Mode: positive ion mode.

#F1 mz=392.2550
ion 86.0967: 0.427 = C5H12N+
ion 87.0982: 0.057
ion 120.0807: 1.000 = C8H10N+
ion 121.0834: 0.082
ion 130.0872: 0.056 = C6H12NO2+
ion 131.0865: 0.064 = C10H11+
ion 233.1660: 0.170 = C14H21N2O+
ion 261.1609: 0.051 = C15H21N2O2+
ion 279.1708: 0.124 = C15H23N2O3+
ion 327.0810: 0.053
ion 339.0612: 0.083
ion 355.0779: 0.213
ion 356.0738: 0.065
ion 357.0765: 0.094
ion 371.1003: 0.065
ion 373.0864: 0.142
ion 375.0850: 0.093
ion 390.2285: 0.069
Interpretation: C21H34N3O4+; most likely C21H33N3O4 as [M+H]+. No structure assigned. A better scan would help confirm this. Estimated probability 0.85. Observed at 4.0 min.

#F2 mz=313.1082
ion 107.0488: 0.052 = C7H7O+
ion 145.0674: 0.058
ion 173.0602: 0.194 = C11H9O2+
ion 184.0837: 0.050
ion 197.0952: 0.077
ion 207.0810: 0.111 = C15H11O+
ion 213.1390: 0.056
ion 221.0968: 0.215 = C16H13O+
ion 225.0925: 0.511 = C15H13O2+
ion 226.0955: 0.057
ion 239.1096: 0.096
ion 249.0915: 0.462 = C17H13O2+
ion 250.0997: 0.074
ion 253.0848: 0.093
ion 267.1031: 1.000 = C17H15O3+
ion 268.1078: 0.102
ion 277.0858: 0.138 = C18H13O3+
ion 295.0984: 0.236 = C18H15O4+
Interpretation: C18H17O5+; most likely C18H16O5 as [M+H]+. No structure assigned. Estimated probability 0.88. Observed at 4.0 min.

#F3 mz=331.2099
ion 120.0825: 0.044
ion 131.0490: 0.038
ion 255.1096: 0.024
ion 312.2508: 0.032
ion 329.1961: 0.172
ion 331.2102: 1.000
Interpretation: Ranked ion formulas (unconfirmed): C21H31OS+ (53% of fragment height). Observed at 4.1 min.

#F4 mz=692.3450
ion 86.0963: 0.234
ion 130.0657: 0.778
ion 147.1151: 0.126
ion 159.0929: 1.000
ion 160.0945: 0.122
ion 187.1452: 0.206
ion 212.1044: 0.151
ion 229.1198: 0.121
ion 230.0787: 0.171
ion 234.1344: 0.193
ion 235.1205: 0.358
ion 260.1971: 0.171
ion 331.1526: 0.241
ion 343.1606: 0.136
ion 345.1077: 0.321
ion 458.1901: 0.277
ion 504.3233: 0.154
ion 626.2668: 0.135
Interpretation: By mass alone: 130.0657 C9H8N+, 86.0963 C5H12N+. Observed at 4.2 min.

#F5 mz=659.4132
ion 86.0971: 0.129 = C5H12N+
ion 120.0803: 0.277 = C8H10N+
ion 136.0759: 0.106 = C8H10NO+
ion 187.1092: 0.373 = C8H15N2O3+
ion 187.1448: 0.370 = C9H19N2O2+
ion 215.1408: 0.171 = C10H19N2O3+
ion 233.1666: 0.344 = C14H21N2O+
ion 249.1269: 0.295
ion 261.1607: 1.000 = C15H21N2O2+
ion 262.1649: 0.169
ion 277.1182: 0.493
ion 278.1223: 0.103
ion 279.1710: 0.123 = C15H23N2O3+
ion 360.1551: 0.256
ion 360.2310: 0.429
ion 361.2278: 0.183 = C24H29N2O+
ion 378.1684: 0.387 = C18H24N3O6+
ion 473.2390: 0.098 = C24H33N4O6+
Interpretation: C34H55N6O7+; most likely C34H54N6O7 as [M+H]+. No structure assigned. A better scan would help confirm this. Estimated probability 0.81. Observed at 4.2 min.

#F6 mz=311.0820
ion 92.0499: 0.214 = C6H6N+ (*c1ccc(N)cc1)
ion 108.0449: 0.379 = C6H6NO+
ion 110.0610: 0.044 = C6H8NO+
ion 127.0503: 0.040 = C5H7N2O2+
ion 154.0621: 0.113 = C6H8N3O2+ (*Nc1cc(OC)nc(OC)n1)
ion 155.0714: 0.074 = C8H11O3+
ion 156.0125: 0.359 = C6H6NO2S+ (*S(=O)(=O)c1ccc(N)cc1)
ion 156.0776: 1.000 = C6H10N3O2+ (*Nc1cc(OC)nc(OC)n1)
ion 157.0803: 0.064
ion 173.0609: 0.070
ion 218.0255: 0.069
ion 230.0814: 0.044
ion 245.1052: 0.098 = C12H13N4O2+
ion 311.0820: 0.190 = C12H15N4O4S+ precursor
Interpretation: [M+H]+ of C12H14N4O4S, probably Sulfadimethoxine, COc1cc(NS(=O)(=O)c2ccc(N)cc2)nc(OC)n1. Estimated probability 0.79. Observed at 4.2 min.
Ranked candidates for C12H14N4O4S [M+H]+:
- Sulfadimethoxine, COc1cc(NS(=O)(=O)c2ccc(N)cc2)nc(OC)n1, p=79%
- sulphamoprine, COc1cc(OC)nc(NS(=O)(=O)c2ccc(N)cc2)n1, p=9%
- Sulfadoxine, COc1ncnc(NS(=O)(=O)c2ccc(N)cc2)c1OC, p=5%
- something else, p=7%

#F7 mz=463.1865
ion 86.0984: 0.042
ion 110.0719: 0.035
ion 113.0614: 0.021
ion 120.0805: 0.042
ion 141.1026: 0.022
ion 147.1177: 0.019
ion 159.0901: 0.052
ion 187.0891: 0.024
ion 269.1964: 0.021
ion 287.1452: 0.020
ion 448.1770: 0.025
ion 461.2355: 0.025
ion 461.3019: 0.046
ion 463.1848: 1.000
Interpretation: The ion is C24H28N2NaO6+. Another ion of the same compound would help confirm this. Observed at 4.4 min.

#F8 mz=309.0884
ion 205.0780: 0.059 = C14H9N2+
ion 206.0846: 0.174 = C14H10N2+•
ion 207.0920: 0.069 = C14H11N2+
ion 235.0864: 0.071 = C15H11N2O+
ion 263.0829: 1.000 = C16H11N2O2+
ion 264.0845: 0.138
ion 281.0949: 0.137 = C16H13N2O3+
ion 309.0909: 0.065 = C17H13N2O4+ precursor
Interpretation: [M+H]+ of C17H12N2O4, probably Flazin, O=C(O)c1cc2c([nH]c3ccccc32)c(-c2ccc(CO)o2)n1. Estimated probability 0.81. Observed at 4.4 min.
Ranked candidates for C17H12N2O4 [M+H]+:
- Flazin, O=C(O)c1cc2c([nH]c3ccccc32)c(-c2ccc(CO)o2)n1, p=81%
- something else, p=19%

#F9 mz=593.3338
ion 343.1664: 1.000 = C19H23N2O4+
ion 344.1732: 0.905 = C19H24N2O4+•
ion 345.1775: 0.210
ion 466.2360: 0.053 = C26H32N3O5+
ion 467.2406: 0.049
ion 468.2503: 0.211 = C26H34N3O5+
ion 469.2565: 0.160 = C26H35N3O5+•
ion 470.2624: 0.047
ion 591.3190: 0.102
ion 593.3343: 0.350 = C33H45N4O6+ precursor
Interpretation: C33H45N4O6+; most likely C33H44N4O6 as [M+H]+. No structure assigned. Estimated probability 0.88. Observed at 4.4 min.
Ranked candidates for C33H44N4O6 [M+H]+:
- CCC1=C(C)C(=O)NC1CC1=NC(=Cc2[nH]c(CC3NC(=O)C(CC)C3C)c(C)c2CCC(=O)O)C(CCC(=O)O)=C1C (in silico), p=12%
- CCC=C(C)C(Cc1[nH]c(C=C2N=C(CC3NC(=O)C(C)=C3CC)C(C)=C2CCC(=O)O)c(CCC(=O)O)c1C)NC=O, p=4%
- something else, p=84%

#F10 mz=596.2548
ion 126.0224: 0.217 = C2H8NO3S+
ion 159.1178: 0.065 = C12H15+
ion 199.1490: 0.069 = C15H19+
ion 208.0652: 0.187 = C7H14NO4S+
ion 209.1333: 0.065 = C16H17+
ion 213.1663: 0.058
ion 227.1426: 0.169 = C16H19O+
ion 227.1794: 0.070 = C17H23+
ion 319.2439: 0.175 = C24H31+
ion 335.2367: 0.132 = C24H31O+
ion 337.2537: 0.520 = C24H33O+
ion 338.2561: 0.167
ion 460.2522: 0.099
ion 462.2686: 1.000 = C22H40NO9+
ion 463.2714: 0.282
ion 464.2683: 0.080
ion 478.2628: 0.158
ion 480.2774: 0.074
Interpretation: Tentatively 3-Sulfocholyltaurine, CC(CCC(=O)NCCS(=O)(=O)O)C1CCC2C3C(O)CC4CC(OS(=O)(=O)O)CCC4(C)C3CC(O)C12C or a related isomer (C26H45NO10S2, [M+H]+). Estimated probability 0.52. Observed at 4.8 min.
Ranked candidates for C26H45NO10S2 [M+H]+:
- 3-Sulfocholyltaurine, CC(CCC(=O)NCCS(=O)(=O)O)C1CCC2C3C(O)CC4CC(OS(=O)(=O)O)CCC4(C)C3CC(O)C12C, p=40%
- CC(CCC(=O)NCCS(=O)(=O)O)C1CCC2C3C(OS(=O)(=O)O)CC4CC(O)CCC4(C)C3CC(O)C12C, p=13%
- CC(CCC(=O)NCCS(=O)(=O)O)C1CCC2C3C(OS(=O)(=O)O)C(O)C4CC(O)CCC4(C)C3CCC12C, p=6%
- something else, p=41%

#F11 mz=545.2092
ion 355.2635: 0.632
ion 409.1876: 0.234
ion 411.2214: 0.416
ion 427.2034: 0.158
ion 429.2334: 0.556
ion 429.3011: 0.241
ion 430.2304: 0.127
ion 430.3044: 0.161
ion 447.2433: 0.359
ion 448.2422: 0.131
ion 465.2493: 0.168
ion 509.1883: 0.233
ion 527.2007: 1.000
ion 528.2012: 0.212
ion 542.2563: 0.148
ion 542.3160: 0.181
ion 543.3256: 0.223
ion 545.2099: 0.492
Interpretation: Neutral losses: H2O to 527.2007, 2 H2O to 509.1883. Observed at 4.9 min.

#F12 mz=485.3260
ion 111.0800: 0.444 = C7H11O+
ion 121.1011: 0.402 = C9H13+
ion 133.1023: 0.314 = C10H13+
ion 145.1025: 0.355 = C11H13+
ion 147.1166: 0.263 = C11H15+
ion 149.1325: 0.303 = C11H17+
ion 159.1180: 0.534 = C12H15+
ion 161.1344: 0.628
ion 173.1332: 1.000 = C13H17+
ion 175.1489: 0.414 = C13H19+
ion 187.1494: 0.444 = C14H19+
ion 189.1642: 0.347 = C14H21+
ion 201.1650: 0.707 = C15H21+
ion 203.1803: 0.275 = C15H23+
ion 215.1793: 0.307 = C16H23+
ion 219.1383: 0.469 = C14H19O2+
ion 233.1570: 0.261
ion 467.3159: 0.266 = C30H43O4+
Interpretation: C30H45O5+; most likely C30H44O5 as [M+H]+. No structure assigned. Class: Prenol lipids. Estimated probability 0.82. Observed at 5.2 min.

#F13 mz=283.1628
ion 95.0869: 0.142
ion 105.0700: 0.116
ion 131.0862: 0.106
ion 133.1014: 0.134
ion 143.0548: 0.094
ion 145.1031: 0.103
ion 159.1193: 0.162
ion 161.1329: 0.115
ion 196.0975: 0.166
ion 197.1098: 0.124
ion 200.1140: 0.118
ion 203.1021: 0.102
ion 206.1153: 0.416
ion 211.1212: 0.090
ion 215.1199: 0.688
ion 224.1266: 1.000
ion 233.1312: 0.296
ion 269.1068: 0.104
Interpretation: By mass alone: 95.0869 C7H11+. Observed at 5.3 min.

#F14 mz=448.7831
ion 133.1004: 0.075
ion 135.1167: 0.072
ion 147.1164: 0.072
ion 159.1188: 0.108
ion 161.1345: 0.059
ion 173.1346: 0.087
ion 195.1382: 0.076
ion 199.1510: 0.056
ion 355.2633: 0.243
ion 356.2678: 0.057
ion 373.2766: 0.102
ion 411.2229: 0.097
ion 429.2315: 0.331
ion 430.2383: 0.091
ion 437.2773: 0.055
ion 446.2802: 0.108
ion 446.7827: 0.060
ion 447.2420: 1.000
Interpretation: By mass alone: 135.1167 C10H15+. Observed at 5.3 min.

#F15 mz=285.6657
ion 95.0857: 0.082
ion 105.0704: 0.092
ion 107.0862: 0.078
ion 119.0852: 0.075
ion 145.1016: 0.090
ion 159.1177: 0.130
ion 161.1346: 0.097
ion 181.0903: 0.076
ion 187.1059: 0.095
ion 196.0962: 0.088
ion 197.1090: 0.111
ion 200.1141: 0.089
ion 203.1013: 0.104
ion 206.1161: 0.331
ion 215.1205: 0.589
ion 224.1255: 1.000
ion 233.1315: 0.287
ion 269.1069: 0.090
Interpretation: No confident match or formula. Observed at 5.3 min.

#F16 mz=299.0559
ion 119.0485: 0.055 = C8H7O+
ion 123.0088: 0.114
ion 147.0470: 0.050
ion 157.0642: 0.025
ion 158.9283: 0.027
ion 176.9378: 0.026
ion 181.0140: 0.027 = C8H5O5+
ion 186.0659: 0.024
ion 197.0616: 0.037 = C13H9O2+
ion 225.0582: 0.052
ion 230.9341: 0.027
ion 241.0516: 0.102 = C14H9O4+
ion 243.0679: 0.059
ion 250.9395: 0.036
ion 266.9555: 0.029
ion 269.0441: 0.286 = C15H9O5+
ion 271.0617: 0.047 = C15H11O5+
ion 299.0564: 1.000 = C16H11O6+ precursor
Interpretation: [M+H]+ of C16H10O6; best candidate, uncertain: Irilone, O=c1c(-c2ccc(O)cc2)coc2cc3c(c(O)c12)OCO3. Estimated probability 0.65. Observed at 5.3 min.
Ranked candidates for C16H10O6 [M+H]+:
- Irilone, O=c1c(-c2ccc(O)cc2)coc2cc3c(c(O)c12)OCO3, p=65%
- 8,9-dihydroxy-7-phenyl-[1,3]dioxolo[4,5-g]chromen-6-one, O=c1oc2cc3c(c(O)c2c(O)c1-c1ccccc1)OCO3, p=3%
- something else, p=32%

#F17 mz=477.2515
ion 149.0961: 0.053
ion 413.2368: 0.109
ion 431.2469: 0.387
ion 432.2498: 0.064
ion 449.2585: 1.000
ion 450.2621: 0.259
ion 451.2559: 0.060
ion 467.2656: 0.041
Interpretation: Neutral losses: CO to 449.2585, CH2O2 to 431.2469, CH2O2 + H2O to 413.2368. Observed at 5.7 min.

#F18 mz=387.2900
ion 105.0699: 0.314 = C8H9+
ion 107.0856: 0.300 = C8H11+
ion 119.0860: 0.248 = C9H11+
ion 133.1007: 0.462 = C10H13+
ion 135.1171: 0.333 = C10H15+
ion 145.1013: 0.473 = C11H13+
ion 147.1180: 0.757 = C11H15+
ion 149.1340: 0.271 = C11H17+
ion 159.1182: 0.895 = C12H15+
ion 161.1340: 0.787 = C12H17+
ion 163.1118: 0.246 = C11H15O+
ion 173.1339: 0.394 = C13H17+
ion 199.1493: 0.452 = C15H19+
ion 207.1395: 0.271 = C13H19O2+
ion 213.1653: 0.405 = C16H21+
ion 227.1817: 0.259 = C17H23+
ion 337.2557: 0.320 = C24H33O+
ion 369.2820: 1.000 = C25H37O2+
Interpretation: Likely COC(=O)CCC(C)C1CCC2C3C(O)C(O)C4CC(O)CCC4(C)C3CCC12C or a close isomer (C25H42O5, [M+H-2H2O]+). Estimated probability 0.83. Observed at 5.8 min.
Ranked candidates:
- COC(=O)CCC(C)C1CCC2C3C(O)C(O)C4CC(O)CCC4(C)C3CCC12C as [M+H-2H2O]+, p=23%
- COC(=O)CCC(C)C1CCC2C3C(O)CC4(O)CC(O)CCC4(C)C3CCC12C as [M+H-2H2O]+, p=8%
- COC(=O)CCC(C)C1CCC2C3CC(=O)C4CC(O)CCC4(C)C3CCC12C as [M+H-H2O]+, p=4%
- something else, p=65%

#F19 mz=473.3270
ion 121.1007: 0.142 = C9H13+
ion 135.1169: 0.213 = C10H15+
ion 147.1180: 0.206 = C11H15+
ion 149.1326: 0.317 = C11H17+
ion 157.1029: 0.196 = C12H13+
ion 173.1335: 0.286 = C13H17+
ion 175.1494: 0.150 = C13H19+
ion 177.1648: 1.000 = C13H21+
ion 187.1511: 0.150
ion 189.1638: 0.219 = C14H21+
ion 191.1807: 0.167 = C14H23+
ion 205.1242: 0.143 = C13H17O2+
ion 215.1429: 0.180 = C15H19O+
ion 231.1360: 0.147
ion 431.2475: 0.173
ion 443.2798: 0.147 = C27H39O5+
ion 443.7827: 0.164
ion 449.2581: 0.370
Interpretation: C29H45O5+; most likely C29H44O5 as [M+H]+. No structure assigned. Estimated probability 0.89. Observed at 6.3 min.

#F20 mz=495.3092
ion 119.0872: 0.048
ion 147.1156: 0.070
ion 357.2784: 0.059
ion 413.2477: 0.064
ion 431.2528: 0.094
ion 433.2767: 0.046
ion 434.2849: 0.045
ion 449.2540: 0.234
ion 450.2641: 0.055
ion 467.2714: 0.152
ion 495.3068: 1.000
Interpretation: The ion is C29H44NaO5+. Another ion of the same compound would help confirm this. Observed at 6.3 min.

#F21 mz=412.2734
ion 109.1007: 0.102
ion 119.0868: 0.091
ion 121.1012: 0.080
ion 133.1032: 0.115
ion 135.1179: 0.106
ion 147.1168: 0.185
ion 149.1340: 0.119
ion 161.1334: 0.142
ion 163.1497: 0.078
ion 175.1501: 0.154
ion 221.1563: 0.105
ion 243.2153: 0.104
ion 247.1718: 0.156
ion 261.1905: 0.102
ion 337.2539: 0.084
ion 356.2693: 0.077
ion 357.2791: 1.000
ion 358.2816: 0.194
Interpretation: By mass alone: 163.1497 C12H19+, 161.1334 C12H17+, 149.1340 C11H17+, 147.1168 C11H15+, 135.1179 C10H15+, 121.1012 C9H13+, 119.0868 C9H11+. Observed at 6.3 min.

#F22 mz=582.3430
ion 146.0601: 0.926 = C9H8NO+
ion 147.0646: 0.143
ion 159.1204: 0.064
ion 174.0551: 0.543 = C10H8NO2+
ion 192.0668: 1.000 = C10H10NO3+
ion 193.0716: 0.122
ion 205.0969: 0.067
ion 245.1528: 0.088
ion 259.1729: 0.063
ion 337.2567: 0.072
ion 355.2626: 0.675 = C24H35O2+
ion 356.2668: 0.204
ion 497.2949: 0.131
ion 511.2797: 0.156
ion 515.3015: 0.187 = C30H43O7+
ion 516.3046: 0.062
ion 533.3187: 0.170 = C33H43NO5+•
ion 534.3182: 0.084
Interpretation: C34H48NO7+; most likely C34H47NO7 as [M+H]+. No structure assigned. A better scan would help confirm this. Estimated probability 0.86. Observed at 6.4 min.
Ranked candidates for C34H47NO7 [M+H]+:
- CC(CCC(=O)O)C1CCC2C3C(O)CC4CC(OC(=O)CC5C(=O)Nc6ccccc65)CCC4(C)C3CC(O)C12C (in silico), p=18%
- something else, p=82%

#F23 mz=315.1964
ion 119.0875: 0.057
ion 121.1028: 0.075
ion 131.0862: 0.060 = C10H11+
ion 147.0810: 0.133 = C10H11O+
ion 171.0861: 0.076
ion 171.1169: 0.068 = C13H15+
ion 173.1307: 0.078
ion 187.1133: 1.000 = C13H15O+
ion 188.1165: 0.135
ion 199.1136: 0.145 = C14H15O+
ion 200.1176: 0.071
ion 213.1291: 0.172 = C15H17O+
ion 214.1310: 0.073
ion 227.1427: 0.099 = C16H19O+
ion 238.1491: 0.093
ion 269.1916: 0.120 = C19H25O+
ion 313.2390: 0.197
ion 315.1983: 0.249 = C20H27O3+ precursor
Interpretation: [M+H]+ of C20H26O3; best candidate, uncertain: CC(C)c1ccc2c(c1)C(=O)CC1C(C)(C(=O)O)CCCC21C. Class: Prenol lipids. Estimated probability 0.65. Observed at 6.6 min.
Ranked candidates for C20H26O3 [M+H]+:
- CC(C)c1ccc2c(c1)C(=O)CC1C(C)(C(=O)O)CCCC21C, p=65%
- CC(C)c1ccc2c(c1)C(=O)CC1C(C)(C)CCCC21C(=O)O, p=6%
- CC(C)c1ccc2c(c1)C(=O)CC1C(C)(OC=O)CCCC21C, p=5%
- CC(C)c1ccc2c(c1)CC(=O)C1C(C)(C(=O)O)CCCC21C, p=4%
- CC(C)c1ccc2c(c1)C(=O)CC1(C)C(C(=O)O)CCCC21C, p=4%
- something else, p=16%

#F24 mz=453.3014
ion 95.0860: 0.773 = C7H11+
ion 107.0860: 0.404 = C8H11+
ion 109.1011: 0.504 = C8H13+
ion 111.0809: 0.496 = C7H11O+
ion 121.1004: 0.477
ion 123.0808: 1.000 = C8H11O+
ion 123.1171: 0.360 = C9H15+
ion 133.1012: 0.481 = C10H13+
ion 135.1175: 0.664 = C10H15+
ion 149.1330: 0.573 = C11H17+
ion 159.1168: 0.416 = C12H15+
ion 161.1327: 0.418 = C12H17+
ion 163.1494: 0.363 = C12H19+
ion 175.1487: 0.472 = C13H19+
ion 189.1645: 0.419 = C14H21+
ion 191.1442: 0.402 = C13H19O+
ion 201.1642: 0.477 = C15H21+
ion 203.1789: 0.381 = C15H23+
Interpretation: Best ion formula, uncertain: C29H41O4+. Estimated probability 0.69. Observed at 6.6 min.

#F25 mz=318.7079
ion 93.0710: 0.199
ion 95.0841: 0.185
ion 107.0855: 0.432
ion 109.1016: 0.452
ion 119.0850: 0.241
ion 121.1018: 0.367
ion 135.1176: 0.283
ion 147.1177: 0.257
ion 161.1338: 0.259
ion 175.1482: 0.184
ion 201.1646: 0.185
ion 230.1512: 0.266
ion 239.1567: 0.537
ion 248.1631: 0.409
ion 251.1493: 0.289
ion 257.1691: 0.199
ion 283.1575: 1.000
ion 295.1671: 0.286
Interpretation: By mass alone: 109.1016 C8H13+, 107.0855 C8H11+, 93.0710 C7H9+. Observed at 6.6 min.

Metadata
Species: Mus musculus
Acquired on: maXis
Preparation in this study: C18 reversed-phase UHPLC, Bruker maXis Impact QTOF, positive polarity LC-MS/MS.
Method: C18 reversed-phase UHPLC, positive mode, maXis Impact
Title: SEED - Role of type I and type II natural killer T (NKT) cells in NASH (Non-alcoholic steatohepatitis)
Tags: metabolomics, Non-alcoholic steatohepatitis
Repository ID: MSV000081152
